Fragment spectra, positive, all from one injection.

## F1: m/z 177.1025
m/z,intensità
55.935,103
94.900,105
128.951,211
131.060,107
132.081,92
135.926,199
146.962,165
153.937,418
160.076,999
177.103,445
Tentative composition C10H13N2O+. RT 1.2 min.

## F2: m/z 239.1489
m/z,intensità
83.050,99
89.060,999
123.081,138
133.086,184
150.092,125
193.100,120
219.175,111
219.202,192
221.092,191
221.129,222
Candidate ion formulas, none certain: C10H23O6+ (48% of fragment height). The first would be C10H22O6 as [M+H]+. Assuming C10H23O6+: assigned ions: 133.086 C6H13O3+, 123.081 C8H11O+, 89.060 C4H9O2+, 83.050 C5H7O+. RT 1.8 min.

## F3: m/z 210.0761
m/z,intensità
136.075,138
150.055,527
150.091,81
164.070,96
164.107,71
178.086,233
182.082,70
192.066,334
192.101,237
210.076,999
C10H12NO4+; most likely C10H11NO4 as [M+H]+. No structure assigned. Confidence 0.83. RT 2.0 min.
Peak formulas, by exact mass: 136.075 C8H10NO+ loss of C2H2O3 | 150.055 C8H8NO2+ loss of C2H4O2 | 164.070 C9H10NO2+ loss of CH2O2 | 182.082 C9H12NO3+ loss of CO | 192.066 C10H10NO3+ loss of H2O | 210.076 C10H12NO4+ (precursor)

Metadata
Source given for the study: environmental samples
Acquired on: Q Exactive
Preparation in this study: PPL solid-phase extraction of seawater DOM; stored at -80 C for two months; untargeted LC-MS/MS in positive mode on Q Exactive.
Method: LC-MS/MS positive mode, Q Exactive
Material: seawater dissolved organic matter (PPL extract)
Setting: shipboard incubation experiment
Title: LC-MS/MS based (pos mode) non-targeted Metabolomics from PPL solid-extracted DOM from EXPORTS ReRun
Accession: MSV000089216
